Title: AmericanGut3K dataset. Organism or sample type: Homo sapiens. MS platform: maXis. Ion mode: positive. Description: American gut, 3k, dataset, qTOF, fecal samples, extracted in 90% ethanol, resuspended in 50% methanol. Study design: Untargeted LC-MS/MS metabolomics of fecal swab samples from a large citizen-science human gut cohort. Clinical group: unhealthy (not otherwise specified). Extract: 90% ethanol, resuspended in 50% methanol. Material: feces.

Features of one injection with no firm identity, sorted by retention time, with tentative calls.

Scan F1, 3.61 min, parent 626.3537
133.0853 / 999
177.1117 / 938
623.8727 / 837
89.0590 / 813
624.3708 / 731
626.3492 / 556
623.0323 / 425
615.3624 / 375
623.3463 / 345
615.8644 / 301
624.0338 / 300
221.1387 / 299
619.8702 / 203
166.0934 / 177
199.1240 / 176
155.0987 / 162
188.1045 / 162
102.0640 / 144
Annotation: Ion formula probably C30H53NNaO11+. This ion alone may not settle the call.

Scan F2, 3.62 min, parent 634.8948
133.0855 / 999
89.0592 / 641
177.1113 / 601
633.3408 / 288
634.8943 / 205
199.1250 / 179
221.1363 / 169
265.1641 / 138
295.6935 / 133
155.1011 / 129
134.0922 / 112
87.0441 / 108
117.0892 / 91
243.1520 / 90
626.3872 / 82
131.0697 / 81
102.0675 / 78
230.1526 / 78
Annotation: Low-mass fragments fit 89.0592 C4H9O2+, 87.0441 C4H7O2+. Often a marker: 89.0592 (polyethylene glycol unit); isomers are possible.

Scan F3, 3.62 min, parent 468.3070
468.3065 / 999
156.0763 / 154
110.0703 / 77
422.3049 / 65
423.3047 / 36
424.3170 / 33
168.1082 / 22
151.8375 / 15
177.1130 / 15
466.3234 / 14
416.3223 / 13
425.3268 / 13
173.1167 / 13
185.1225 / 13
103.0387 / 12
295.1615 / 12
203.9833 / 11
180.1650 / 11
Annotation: Ion formula probably C24H42N3O6+. Likely class: Carboxylic acids and derivatives.
Peak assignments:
- 103.0387: C4H7O3+
- 110.0703: C5H8N3+
- 156.0763: C6H10N3O2+
- 173.1167: C9H17O3+
- 424.3170: C23H42N3O4+ (CO2 lost)
- 468.3065: C24H42N3O6+ precursor

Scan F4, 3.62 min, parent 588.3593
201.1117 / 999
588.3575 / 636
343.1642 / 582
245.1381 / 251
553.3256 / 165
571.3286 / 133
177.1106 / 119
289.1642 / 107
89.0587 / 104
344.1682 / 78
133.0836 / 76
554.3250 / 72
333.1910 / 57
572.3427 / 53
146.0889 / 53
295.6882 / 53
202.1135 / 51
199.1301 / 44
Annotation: C26H54NO13+; most likely C26H50O13 as [M+NH4]+. No structure assigned. A better scan would help confirm this.
Peak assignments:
- 89.0587: C4H9O2+
- 201.1117: C10H17O4+
- 245.1381: C12H21O5+
- 289.1642: C14H25O6+
- 571.3286: C26H51O13+ (NH3 lost)
- 588.3575: C26H54NO13+ precursor
Ranked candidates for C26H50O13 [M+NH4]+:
- O=C(CCCCCCC(=O)OCCOCCOCCOCCOCCO)OCCOCCOCCOCCO (in silico) (0.15)
- none of these (0.85)

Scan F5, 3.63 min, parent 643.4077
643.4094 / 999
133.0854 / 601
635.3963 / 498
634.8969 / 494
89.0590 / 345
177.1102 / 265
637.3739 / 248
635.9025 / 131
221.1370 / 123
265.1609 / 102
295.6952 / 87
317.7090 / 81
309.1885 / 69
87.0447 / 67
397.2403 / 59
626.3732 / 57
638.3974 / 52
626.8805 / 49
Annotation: Low-mass fragments fit 89.0590 C4H9O2+, 87.0447 C4H7O2+. Often a marker: 89.0590 (polyethylene glycol unit); isomers are possible.

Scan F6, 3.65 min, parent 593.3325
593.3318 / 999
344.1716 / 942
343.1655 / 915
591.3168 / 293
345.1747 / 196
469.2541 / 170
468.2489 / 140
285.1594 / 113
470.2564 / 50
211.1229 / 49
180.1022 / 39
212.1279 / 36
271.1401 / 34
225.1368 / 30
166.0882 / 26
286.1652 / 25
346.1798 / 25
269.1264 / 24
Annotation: C33H45N4O6+; most likely C33H44N4O6 as [M+H]+. No structure assigned. Likely class: Tetrapyrroles and derivatives.
Peak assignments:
- 180.1022: C10H14NO2+
- 211.1229: C14H15N2+
- 285.1594: C17H21N2O2+
- 343.1655: C19H23N2O4+
- 344.1716: C19H24N2O4+•
- 468.2489: C26H34N3O5+ (C7H11NO lost)
- 469.2541: C26H35N3O5+•
- 593.3318: C33H45N4O6+ precursor
Ranked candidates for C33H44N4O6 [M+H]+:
- CCC1=C(C)C(=O)NC1CC1=NC(=Cc2[nH]c(CC3NC(=O)C(CC)C3C)c(C)c2CCC(=O)O)C(CCC(=O)O)=C1C (in silico) (0.12)
- CCC=C(C)C(Cc1[nH]c(C=C2N=C(CC3NC(=O)C(C)=C3CC)C(C)=C2CCC(=O)O)c(CCC(=O)O)c1C)NC=O (0.04)
- none of these (0.84)

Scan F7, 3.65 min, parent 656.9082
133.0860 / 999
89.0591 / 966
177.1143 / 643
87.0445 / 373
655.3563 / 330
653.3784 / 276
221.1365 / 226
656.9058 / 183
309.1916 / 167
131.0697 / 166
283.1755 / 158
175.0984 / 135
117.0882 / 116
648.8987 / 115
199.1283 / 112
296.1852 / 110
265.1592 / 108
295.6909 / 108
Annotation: Low-mass fragments fit 133.0860 C6H13O3+, 89.0591 C4H9O2+, 87.0445 C4H7O2+. Often a marker: 133.0860 (polyethylene glycol unit), 89.0591 (polyethylene glycol unit); isomers are possible.

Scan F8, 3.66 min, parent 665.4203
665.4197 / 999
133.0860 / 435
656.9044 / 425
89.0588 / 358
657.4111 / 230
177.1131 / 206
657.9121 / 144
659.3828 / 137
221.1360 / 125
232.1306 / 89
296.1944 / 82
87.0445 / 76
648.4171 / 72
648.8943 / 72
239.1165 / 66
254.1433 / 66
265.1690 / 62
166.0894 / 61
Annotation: Ion formula probably C32H66KO11+. A better scan would help confirm this.

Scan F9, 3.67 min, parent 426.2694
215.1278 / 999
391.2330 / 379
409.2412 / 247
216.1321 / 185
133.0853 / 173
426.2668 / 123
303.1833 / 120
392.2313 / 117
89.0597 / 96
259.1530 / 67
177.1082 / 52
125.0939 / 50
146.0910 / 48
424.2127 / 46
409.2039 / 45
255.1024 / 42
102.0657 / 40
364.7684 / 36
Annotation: Ion formula probably C19H40NO9+. A better scan would help confirm this.
Peak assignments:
- 89.0597: C4H9O2+
- 133.0853: C6H13O3+
- 215.1278: C11H19O4+
- 391.2330: C19H35O8+ (H2O + NH3 lost)
- 409.2412: C19H37O9+ (NH3 lost)
- 426.2668: C19H40NO9+ precursor
Ranked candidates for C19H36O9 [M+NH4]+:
- O=C(O)CCCCCCCC(=O)OCCOCCOCCOCCOCCO (in silico) (0.13)
- none of these (0.87)

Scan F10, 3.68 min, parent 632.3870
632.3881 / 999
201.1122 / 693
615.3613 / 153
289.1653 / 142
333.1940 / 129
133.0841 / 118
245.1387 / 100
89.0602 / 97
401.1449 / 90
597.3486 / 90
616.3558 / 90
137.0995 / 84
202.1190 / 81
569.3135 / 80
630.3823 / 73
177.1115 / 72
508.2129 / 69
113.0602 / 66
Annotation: C28H58NO14+; most likely C28H54O14 as [M+NH4]+. No structure assigned. A better scan would help confirm this.
Peak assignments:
- 89.0602: C4H9O2+
- 113.0602: C6H9O2+
- 201.1122: C10H17O4+
- 245.1387: C12H21O5+
- 289.1653: C14H25O6+
- 333.1940: C19H27NO4+•
- 569.3135: C26H49O13+ (C2H9NO lost)
- 597.3486: C28H53O13+ (H2O + NH3 lost)
- 615.3613: C28H55O14+ (NH3 lost)
- 616.3558: C27H54NO14+ (CH4 lost)
- 632.3881: C28H58NO14+ precursor
Ranked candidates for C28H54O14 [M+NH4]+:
- O=C(CCCCCCC(=O)OCCOCCOCCOCCOCCO)OCCOCCOCCOCCOCCO (in silico) (0.10)
- O=C(O)CCCCCCC(=O)OCCOCCOCCOCCOCCOCCOCCOCCOCCOCCO (in silico) (0.04)
- none of these (0.86)

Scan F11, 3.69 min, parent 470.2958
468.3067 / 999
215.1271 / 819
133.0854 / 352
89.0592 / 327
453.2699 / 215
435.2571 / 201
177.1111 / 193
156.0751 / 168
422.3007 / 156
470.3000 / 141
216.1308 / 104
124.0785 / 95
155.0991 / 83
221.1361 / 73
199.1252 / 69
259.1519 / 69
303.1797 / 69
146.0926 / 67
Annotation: C21H44NO10+; most likely C21H40O10 as [M+NH4]+. No structure assigned.
Peak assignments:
- 89.0592: C4H9O2+
- 133.0854: C6H13O3+
- 215.1271: C11H19O4+
- 435.2571: C21H39O9+ (H2O + NH3 lost)
- 453.2699: C21H41O10+ (NH3 lost)
- 470.3000: C21H44NO10+ precursor
Ranked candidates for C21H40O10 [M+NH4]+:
- O=C(O)CCCCCCCC(=O)OCCOCCOCCOCCOCCOCCO (in silico) (0.13)
- none of these (0.87)

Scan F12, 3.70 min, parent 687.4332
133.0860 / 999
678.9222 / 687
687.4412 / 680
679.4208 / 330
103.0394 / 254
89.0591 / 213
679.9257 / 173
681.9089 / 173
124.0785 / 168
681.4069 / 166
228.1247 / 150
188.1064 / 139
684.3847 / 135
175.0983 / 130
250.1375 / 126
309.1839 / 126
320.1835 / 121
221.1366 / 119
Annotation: Low-mass fragments fit 133.0860 C6H13O3+, 103.0394 C4H7O3+, 89.0591 C4H9O2+. Often a marker: 133.0860 (polyethylene glycol unit), 89.0591 (polyethylene glycol unit); isomers are possible.

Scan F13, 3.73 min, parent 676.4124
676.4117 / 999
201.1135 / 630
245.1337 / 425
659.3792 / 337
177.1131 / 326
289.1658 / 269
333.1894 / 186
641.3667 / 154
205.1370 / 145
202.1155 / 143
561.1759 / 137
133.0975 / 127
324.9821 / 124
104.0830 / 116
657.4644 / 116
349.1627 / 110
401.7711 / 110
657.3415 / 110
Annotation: Ion formula probably C30H62NO15+. This ion alone may not settle the call.

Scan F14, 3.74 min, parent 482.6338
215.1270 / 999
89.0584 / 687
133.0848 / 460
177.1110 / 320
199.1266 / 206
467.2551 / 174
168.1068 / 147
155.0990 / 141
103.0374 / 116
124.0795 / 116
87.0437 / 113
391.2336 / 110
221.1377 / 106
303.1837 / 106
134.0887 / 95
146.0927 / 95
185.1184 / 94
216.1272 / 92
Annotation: Low-mass fragments fit 87.0437 C4H7O2+.

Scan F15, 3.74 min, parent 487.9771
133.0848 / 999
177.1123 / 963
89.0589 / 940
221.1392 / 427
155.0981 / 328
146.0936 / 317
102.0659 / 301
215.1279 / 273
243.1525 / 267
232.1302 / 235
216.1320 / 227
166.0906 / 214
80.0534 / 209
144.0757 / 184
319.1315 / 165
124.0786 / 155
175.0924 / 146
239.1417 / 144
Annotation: Low-mass fragments fit 144.0757 C5H10N3O2+, 89.0589 C4H9O2+. Often a marker: 89.0589 (polyethylene glycol unit); isomers are possible.
